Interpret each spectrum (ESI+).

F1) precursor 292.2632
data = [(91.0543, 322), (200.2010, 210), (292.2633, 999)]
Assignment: Ion C19H34NO+, likely [M+H]+ of C19H33NO; structure open. (p = 0.85). RT = 3.3 min.
Peak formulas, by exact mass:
- 91.0543 C7H7+
- 200.2010 C12H26NO+ loss of C7H8
- 292.2633 precursor

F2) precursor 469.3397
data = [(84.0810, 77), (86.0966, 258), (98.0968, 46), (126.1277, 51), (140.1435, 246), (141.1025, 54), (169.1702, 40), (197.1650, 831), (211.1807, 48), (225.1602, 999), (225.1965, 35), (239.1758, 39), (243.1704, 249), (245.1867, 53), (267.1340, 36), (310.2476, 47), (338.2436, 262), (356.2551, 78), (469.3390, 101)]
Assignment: Small ions: 141.1025 C7H13N2O+, 140.1435 C9H18N+, 126.1277 C8H16N+, 86.0966 C5H12N+, 84.0810 C5H10N+. Commonly read as 86.0966 (leucine or isoleucine immonium), though other structures fit. RT = 3.3 min

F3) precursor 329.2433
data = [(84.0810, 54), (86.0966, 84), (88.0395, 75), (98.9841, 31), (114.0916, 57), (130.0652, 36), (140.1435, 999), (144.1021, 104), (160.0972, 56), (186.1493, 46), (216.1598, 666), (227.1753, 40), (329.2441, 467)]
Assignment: Tentative composition C17H33N2O4+. A better scan would help confirm this. (p = 0.76). RT = 3.4 min.
Peak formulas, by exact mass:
- 84.0810 C5H10N+
- 86.0966 C5H12N+
- 88.0395 C3H6NO2+
- 114.0916 C6H12NO+
- 140.1435 C9H18N+
- 144.1021 C7H14NO2+
- 160.0972 C7H14NO3+
- 186.1493 C10H20NO2+
- 216.1598 C11H22NO3+
- 227.1753 C12H23N2O2+
- 329.2441 precursor

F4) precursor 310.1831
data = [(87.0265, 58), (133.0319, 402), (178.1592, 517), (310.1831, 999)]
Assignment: Candidate ion formulas, none certain: C17H28NO2S+, score 0.89. The first would be C17H27NO2S as [M+H]+. Assuming C17H28NO2S+: fragments: 178.1592 C12H20N+, 133.0319 C5H9O2S+, 87.0265 C4H7S+. RT = 3.4 min

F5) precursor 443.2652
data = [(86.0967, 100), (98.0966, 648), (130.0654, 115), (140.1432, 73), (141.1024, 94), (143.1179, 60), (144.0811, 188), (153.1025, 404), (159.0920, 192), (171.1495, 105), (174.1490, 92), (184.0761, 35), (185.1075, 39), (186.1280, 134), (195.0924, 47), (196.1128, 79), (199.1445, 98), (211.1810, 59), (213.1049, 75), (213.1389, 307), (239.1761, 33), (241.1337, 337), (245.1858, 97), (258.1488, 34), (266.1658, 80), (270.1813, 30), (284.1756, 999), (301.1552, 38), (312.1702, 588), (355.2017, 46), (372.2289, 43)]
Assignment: Tentative composition C24H35N4O4+. (p = 0.55). RT = 3.4 min.
Peak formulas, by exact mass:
- 86.0967 C5H12N+
- 98.0966 C6H12N+
- 130.0654 C9H8N+
- 140.1432 C9H18N+
- 141.1024 C7H13N2O+
- 143.1179 C7H15N2O+
- 144.0811 C10H10N+
- 153.1025 C8H13N2O+
- 159.0920 C10H11N2+
- 171.1495 C9H19N2O+
- 174.1490 C9H20NO2+
- 186.1280 C13H16N+
- 195.0924 C13H11N2+
- 196.1128 C14H14N+
- 199.1445 C10H19N2O2+
- 211.1810 C12H23N2O+
- 213.1389 C14H17N2+
- 241.1337 C15H17N2O+
- 245.1858 C12H25N2O3+
- 266.1658 C17H20N3+
- 284.1756 C17H22N3O+
- 312.1702 C18H22N3O2+
- 355.2017 C21H27N2O3+ loss of C3H8N2O
- 372.2289 C21H30N3O3+ loss of C3H5NO

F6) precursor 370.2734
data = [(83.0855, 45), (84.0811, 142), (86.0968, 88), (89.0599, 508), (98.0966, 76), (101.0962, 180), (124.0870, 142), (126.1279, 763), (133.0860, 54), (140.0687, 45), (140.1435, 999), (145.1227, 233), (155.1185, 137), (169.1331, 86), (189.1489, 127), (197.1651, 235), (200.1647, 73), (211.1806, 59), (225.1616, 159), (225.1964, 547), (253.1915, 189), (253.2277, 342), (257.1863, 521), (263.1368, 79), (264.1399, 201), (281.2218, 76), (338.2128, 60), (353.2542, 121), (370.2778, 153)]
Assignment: Small ions: 155.1185 C8H15N2O+, 145.1227 C8H17O2+, 140.1435 C9H18N+, 133.0860 C6H13O3+, 126.1279 C8H16N+, 124.0870 C6H10N3+, 101.0962 C6H13O+, 98.0966 C6H12N+, 89.0599 C4H9O2+, 86.0968 C5H12N+, 84.0811 C5H10N+. Commonly read as 89.0599 (polyethylene glycol unit), though other structures fit. RT = 3.4 min

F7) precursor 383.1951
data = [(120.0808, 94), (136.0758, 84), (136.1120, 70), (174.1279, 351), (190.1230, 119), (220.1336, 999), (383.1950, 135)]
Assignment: Small ions: 174.1279 C12H16N+, 136.1120 C9H14N+, 136.0758 C8H10NO+, 120.0808 C8H10N+. Candidate ion formulas, none certain: C22H27N2O4+, score 0.15. RT = 3.3 min

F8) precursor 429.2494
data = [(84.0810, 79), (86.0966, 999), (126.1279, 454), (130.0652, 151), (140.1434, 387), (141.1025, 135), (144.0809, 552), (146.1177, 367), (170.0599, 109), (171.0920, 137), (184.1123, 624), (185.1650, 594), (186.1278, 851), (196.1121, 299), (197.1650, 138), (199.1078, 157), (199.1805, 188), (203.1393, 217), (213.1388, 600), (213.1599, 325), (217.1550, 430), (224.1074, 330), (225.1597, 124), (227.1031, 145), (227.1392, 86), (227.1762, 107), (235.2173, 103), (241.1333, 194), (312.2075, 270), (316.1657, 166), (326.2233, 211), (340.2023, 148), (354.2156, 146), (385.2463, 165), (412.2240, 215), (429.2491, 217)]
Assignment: Tentative composition C23H33N4O4+. (p = 0.60). RT = 3.1 min.
Peak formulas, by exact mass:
- 84.0810 C5H10N+
- 86.0966 C5H12N+
- 126.1279 C8H16N+
- 130.0652 C9H8N+
- 140.1434 C9H18N+
- 141.1025 C7H13N2O+
- 144.0809 C10H10N+
- 146.1177 C7H16NO2+
- 170.0599 C11H8NO+
- 171.0920 C11H11N2+
- 184.1123 C13H14N+
- 185.1650 C10H21N2O+
- 186.1278 C13H16N+
- 196.1121 C14H14N+
- 197.1650 C11H21N2O+
- 199.1078 C9H15N2O3+
- 199.1805 C11H23N2O+
- 203.1393 C9H19N2O3+
- 213.1388 C14H17N2+
- 213.1599 C11H21N2O2+
- 217.1550 C10H21N2O3+
- 224.1074 C15H14NO+
- 225.1597 C12H21N2O2+
- 227.1031 C10H15N2O4+
- 227.1392 C11H19N2O3+
- 227.1762 C12H23N2O2+
- 235.2173 C15H27N2+
- 241.1333 C15H17N2O+
- 312.2075 C19H26N3O+
- 316.1657 C17H22N3O3+
- 326.2233 C20H28N3O+
- 340.2023 C20H26N3O2+ loss of C3H7NO2
- 412.2240 C23H30N3O4+ loss of NH3
- 429.2491 precursor

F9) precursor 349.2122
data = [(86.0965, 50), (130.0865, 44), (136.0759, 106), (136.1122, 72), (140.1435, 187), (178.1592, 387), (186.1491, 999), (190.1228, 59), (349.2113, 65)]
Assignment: Tentative composition C19H29N2O4+. (p = 0.53). RT = 3.1 min.
Peak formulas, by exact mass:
- 86.0965 C5H12N+
- 130.0865 C6H12NO2+
- 136.0759 C8H10NO+
- 136.1122 C9H14N+
- 140.1435 C9H18N+
- 178.1592 C12H20N+
- 186.1491 C10H20NO2+
- 190.1228 C12H16NO+
- 349.2113 precursor

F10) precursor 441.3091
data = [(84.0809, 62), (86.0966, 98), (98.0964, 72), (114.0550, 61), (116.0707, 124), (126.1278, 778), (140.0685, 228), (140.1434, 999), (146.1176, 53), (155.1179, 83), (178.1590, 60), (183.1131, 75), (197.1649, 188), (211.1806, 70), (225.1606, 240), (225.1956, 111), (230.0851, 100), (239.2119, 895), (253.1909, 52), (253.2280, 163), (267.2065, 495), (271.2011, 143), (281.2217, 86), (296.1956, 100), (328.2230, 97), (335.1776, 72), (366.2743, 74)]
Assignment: Small ions: 140.1434 C9H18N+, 126.1278 C8H16N+, 116.0707 C5H10NO2+, 114.0550 C5H8NO2+, 98.0964 C6H12N+, 86.0966 C5H12N+, 84.0809 C5H10N+. RT = 3.3 min

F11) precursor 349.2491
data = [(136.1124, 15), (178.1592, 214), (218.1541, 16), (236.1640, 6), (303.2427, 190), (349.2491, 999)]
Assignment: [M+H]+ of C20H32N2O3; a weak lead is CCC(C)C(NCC(=O)Nc1c(C(C)C)cccc1C(C)C)C(=O)O or something close to it. Likely class: Carboxylic acids and derivatives. (p = 0.51). RT = 3.3 min.
Structure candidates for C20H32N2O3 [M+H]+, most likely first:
- 0.37 CCC(C)C(NCC(=O)Nc1c(C(C)C)cccc1C(C)C)C(=O)O
- 0.04 CC(C)CC(NCC(=O)Nc1c(C(C)C)cccc1C(C)C)C(=O)O (in silico)
- 0.59 something else
Peak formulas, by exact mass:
- 136.1124 C9H14N+
- 178.1592 C12H20N+
- 218.1541 C14H20NO+
- 303.2427 C19H31N2O+ loss of CH2O2
- 349.2491 precursor

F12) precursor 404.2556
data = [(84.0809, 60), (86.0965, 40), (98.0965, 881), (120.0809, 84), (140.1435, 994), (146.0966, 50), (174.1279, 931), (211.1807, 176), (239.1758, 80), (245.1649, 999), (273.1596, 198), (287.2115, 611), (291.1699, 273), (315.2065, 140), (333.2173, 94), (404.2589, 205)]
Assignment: Small ions: 174.1279 C12H16N+, 146.0966 C10H12N+, 140.1435 C9H18N+, 120.0809 C8H10N+, 98.0965 C6H12N+, 84.0809 C5H10N+. Candidate ion formulas, none certain: C22H34N3O4+, score 0.13. RT = 3.4 min

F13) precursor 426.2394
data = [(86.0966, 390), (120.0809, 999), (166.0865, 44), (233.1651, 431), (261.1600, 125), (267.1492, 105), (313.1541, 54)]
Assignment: [M+H]+ of C24H31N3O4; a weak lead is Leu-Phe-Phe, CC(C)CC(N)C(=O)NC(Cc1ccccc1)C(=O)NC(Cc1ccccc1)C(=O)O or something close to it. Likely class: Polypeptides. (p = 0.53). RT = 3.1 min.
Structure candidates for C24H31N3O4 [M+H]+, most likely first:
- 0.25 Phe-Leu-Phe, CC(C)CC(NC(=O)C(N)Cc1ccccc1)C(=O)NC(Cc1ccccc1)C(=O)O
- 0.14 Leu-Phe-Phe, CC(C)CC(N)C(=O)NC(Cc1ccccc1)C(=O)NC(Cc1ccccc1)C(=O)O
- 0.04 Phe-Phe-Leu, CC(C)CC(NC(=O)C(Cc1ccccc1)NC(=O)C(N)Cc1ccccc1)C(=O)O
- 0.03 Phe-Ile-Phe, CCC(C)C(NC(=O)C(N)Cc1ccccc1)C(=O)NC(Cc1ccccc1)C(=O)O
- 0.54 something else
Peak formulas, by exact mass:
- 86.0966 C5H12N+
- 120.0809 C8H10N+
- 166.0865 C9H12NO2+
- 233.1651 C14H21N2O+
- 261.1600 C15H21N2O2+
- 267.1492 C17H19N2O+
- 313.1541 C18H21N2O3+

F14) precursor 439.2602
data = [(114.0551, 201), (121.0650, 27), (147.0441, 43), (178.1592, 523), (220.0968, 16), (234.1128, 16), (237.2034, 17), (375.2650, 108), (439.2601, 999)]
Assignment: Tentative composition C26H35N2O4+. (p = 0.73). RT = 3.4 min.
Peak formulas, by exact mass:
- 114.0551 C5H8NO2+
- 121.0650 C8H9O+
- 147.0441 C9H7O2+
- 178.1592 C12H20N+
- 439.2601 precursor

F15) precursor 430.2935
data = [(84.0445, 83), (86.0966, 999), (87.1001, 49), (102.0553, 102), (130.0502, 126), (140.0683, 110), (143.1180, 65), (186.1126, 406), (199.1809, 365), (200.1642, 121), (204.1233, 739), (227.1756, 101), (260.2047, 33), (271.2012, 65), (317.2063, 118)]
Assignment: Small ions: 130.0502 C5H8NO3+, 102.0553 C4H8NO2+, 86.0966 C5H12N+, 84.0445 C4H6NO+. Commonly read as 86.0966 (leucine or isoleucine immonium), though other structures fit. RT = 3.3 min

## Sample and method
Organism or sample type: Amycolatopsis
MS platform: Q-Exactive
Study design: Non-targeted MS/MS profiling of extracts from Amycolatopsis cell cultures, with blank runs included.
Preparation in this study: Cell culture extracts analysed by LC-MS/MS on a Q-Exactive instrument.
Material: cell culture extract
Method: Q-Exactive LC-MS/MS
Title: Amycolatopsis Extracts
Accession: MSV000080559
